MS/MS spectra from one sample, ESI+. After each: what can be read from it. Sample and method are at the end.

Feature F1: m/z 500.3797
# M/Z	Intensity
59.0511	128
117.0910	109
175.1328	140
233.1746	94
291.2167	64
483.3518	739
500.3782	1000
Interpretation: Tentatively PPG (8), CC(O)COC(C)COC(C)COC(C)COC(C)COC(C)COC(C)COC(C)CO or a related isomer (C24H50O9, [M+NH4]+). Likely class: Organooxygen compounds. Confidence 0.68. Eluted at 0.6 min.
Assigned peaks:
  117.0910 C6H13O2+
  175.1328 C9H19O3+
  233.1746 C12H25O4+
  483.3518 C24H51O9+ (NH3 lost)
  500.3782 C24H54NO9+ precursor
Candidates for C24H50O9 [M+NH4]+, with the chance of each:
  PPG (8), CC(O)COC(C)COC(C)COC(C)COC(C)COC(C)COC(C)COC(C)CO: 0.20
  CC(O)COC(C)COC(C)COC(C)COCC(C)OCC(C)OCC(C)OCC(C)O: 0.07
  OCCCOCCCOCCCOCCCOCCCOCCCOCCCOCCCO: 0.06
  other: 0.67

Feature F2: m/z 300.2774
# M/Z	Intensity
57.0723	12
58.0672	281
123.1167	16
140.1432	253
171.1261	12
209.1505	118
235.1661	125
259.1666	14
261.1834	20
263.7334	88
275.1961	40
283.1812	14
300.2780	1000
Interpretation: Unassigned. Eluted at 1.1 min.

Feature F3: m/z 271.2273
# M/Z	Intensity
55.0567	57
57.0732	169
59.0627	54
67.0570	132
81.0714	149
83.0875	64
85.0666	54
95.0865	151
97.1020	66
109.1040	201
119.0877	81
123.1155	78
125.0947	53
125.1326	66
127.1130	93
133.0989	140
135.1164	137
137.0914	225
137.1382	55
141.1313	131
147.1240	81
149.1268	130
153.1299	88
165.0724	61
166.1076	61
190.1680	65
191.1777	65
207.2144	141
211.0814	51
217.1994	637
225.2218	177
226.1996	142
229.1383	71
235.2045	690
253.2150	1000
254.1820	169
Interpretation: Precursor loses CH2O2 to 225.2218. By mass alone: 125.1326 C9H17+, 97.1020 C7H13+, 95.0865 C7H11+. Eluted at 0.7 min.

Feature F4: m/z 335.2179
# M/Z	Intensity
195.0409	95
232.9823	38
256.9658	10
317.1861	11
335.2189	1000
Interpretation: Tentative composition C18H32NaO4+. Eluted at 1.5 min.

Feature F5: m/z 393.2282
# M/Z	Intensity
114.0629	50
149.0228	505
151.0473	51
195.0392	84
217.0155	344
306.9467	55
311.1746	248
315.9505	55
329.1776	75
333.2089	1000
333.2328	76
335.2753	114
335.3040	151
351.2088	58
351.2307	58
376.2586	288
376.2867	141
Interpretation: Precursor loses C2H4O2 to 333.2089. Formula candidates: C23H29N4O2+, score 0.14. Eluted at 2.3 min.

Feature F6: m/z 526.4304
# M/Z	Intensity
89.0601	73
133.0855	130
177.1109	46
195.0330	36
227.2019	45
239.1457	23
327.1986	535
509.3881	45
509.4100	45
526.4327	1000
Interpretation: Tentative composition C27H60NO8+. This spectrum alone may not be enough to confirm it. Eluted at 0.2 min.

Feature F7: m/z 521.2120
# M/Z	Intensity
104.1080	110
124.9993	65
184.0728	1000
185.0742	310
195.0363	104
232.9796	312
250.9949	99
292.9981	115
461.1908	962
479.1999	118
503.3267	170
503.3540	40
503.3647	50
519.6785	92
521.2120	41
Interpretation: Precursor loses C2H4O2 to 461.1908. By mass alone: 104.1080 C5H14NO+. Eluted at 1.5 min.

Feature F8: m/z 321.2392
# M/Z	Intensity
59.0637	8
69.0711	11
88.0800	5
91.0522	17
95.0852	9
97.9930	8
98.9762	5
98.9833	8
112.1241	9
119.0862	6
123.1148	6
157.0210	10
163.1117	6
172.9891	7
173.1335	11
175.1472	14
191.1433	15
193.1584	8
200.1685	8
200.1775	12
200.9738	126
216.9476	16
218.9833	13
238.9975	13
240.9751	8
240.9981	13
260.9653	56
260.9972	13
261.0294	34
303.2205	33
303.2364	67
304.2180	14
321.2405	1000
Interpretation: By mass alone: 95.0852 C7H11+. Eluted at 0.8 min.

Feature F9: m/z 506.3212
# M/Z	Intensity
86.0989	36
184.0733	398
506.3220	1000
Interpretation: Tentative composition C25H49NO7P+. Likely class: Glycerophospholipids. Confidence 0.88. Eluted at 1.2 min.
Assigned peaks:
  184.0733 C5H15NO4P+
  506.3220 C25H49NO7P+ precursor

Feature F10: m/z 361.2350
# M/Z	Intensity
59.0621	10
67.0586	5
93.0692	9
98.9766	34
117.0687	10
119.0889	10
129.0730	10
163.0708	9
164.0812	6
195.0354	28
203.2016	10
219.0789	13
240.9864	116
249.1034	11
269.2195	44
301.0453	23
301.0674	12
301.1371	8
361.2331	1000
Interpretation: Ion formula C20H34NaO4+; adduct and structure open. This ion alone may not settle the call. Eluted at 1.4 min.

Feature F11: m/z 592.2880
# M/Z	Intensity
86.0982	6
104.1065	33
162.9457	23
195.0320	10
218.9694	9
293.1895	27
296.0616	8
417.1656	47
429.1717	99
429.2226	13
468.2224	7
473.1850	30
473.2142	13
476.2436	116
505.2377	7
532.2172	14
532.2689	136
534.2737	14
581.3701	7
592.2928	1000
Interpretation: Precursor loses C2H4O2 to 532.2689. By mass alone: 104.1065 C5H14NO+. Eluted at 1.2 min.

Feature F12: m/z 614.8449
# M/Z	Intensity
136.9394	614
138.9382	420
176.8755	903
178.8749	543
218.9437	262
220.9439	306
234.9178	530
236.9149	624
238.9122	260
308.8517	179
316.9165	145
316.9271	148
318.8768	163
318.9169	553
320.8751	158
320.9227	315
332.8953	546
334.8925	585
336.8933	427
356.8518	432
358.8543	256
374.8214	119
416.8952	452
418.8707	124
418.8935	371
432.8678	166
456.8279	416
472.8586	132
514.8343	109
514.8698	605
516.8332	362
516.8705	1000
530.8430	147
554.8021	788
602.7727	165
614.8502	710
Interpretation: Reads as inorganic or metal-containing ion. Confidence 0.80. Eluted at 0.5 min.

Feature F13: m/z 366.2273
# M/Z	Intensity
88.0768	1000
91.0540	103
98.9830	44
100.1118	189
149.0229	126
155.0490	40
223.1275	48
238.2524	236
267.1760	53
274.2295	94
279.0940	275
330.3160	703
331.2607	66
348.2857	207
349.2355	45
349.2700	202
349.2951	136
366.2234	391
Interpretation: Tentative composition C20H32NO5+. Eluted at 1.2 min.

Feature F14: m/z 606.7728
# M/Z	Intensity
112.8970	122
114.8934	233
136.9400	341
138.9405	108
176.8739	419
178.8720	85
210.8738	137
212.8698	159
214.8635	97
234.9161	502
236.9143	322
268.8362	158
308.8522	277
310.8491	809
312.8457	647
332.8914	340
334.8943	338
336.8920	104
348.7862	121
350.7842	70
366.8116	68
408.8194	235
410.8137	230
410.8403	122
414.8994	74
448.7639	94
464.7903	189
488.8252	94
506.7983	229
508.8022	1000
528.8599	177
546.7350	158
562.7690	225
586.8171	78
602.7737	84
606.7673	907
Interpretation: Reads as inorganic or metal-containing ion. Confidence 0.80. Eluted at 0.5 min.

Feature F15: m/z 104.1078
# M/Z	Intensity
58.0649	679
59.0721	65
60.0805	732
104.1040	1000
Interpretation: By mass alone: 60.0805 C3H10N+, 58.0649 C3H8N+. Eluted at 0.4 min.

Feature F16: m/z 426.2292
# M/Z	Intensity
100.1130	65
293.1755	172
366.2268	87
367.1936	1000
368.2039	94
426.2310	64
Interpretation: By mass alone: 100.1130 C6H14N+. Formula candidates: C22H36NO5S+, score 0.33. Eluted at 1.7 min.

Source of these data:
Species: Homo sapiens
Strain: Huh-7
Method: positive mode QTOF
Material: cultured liver cells
Project: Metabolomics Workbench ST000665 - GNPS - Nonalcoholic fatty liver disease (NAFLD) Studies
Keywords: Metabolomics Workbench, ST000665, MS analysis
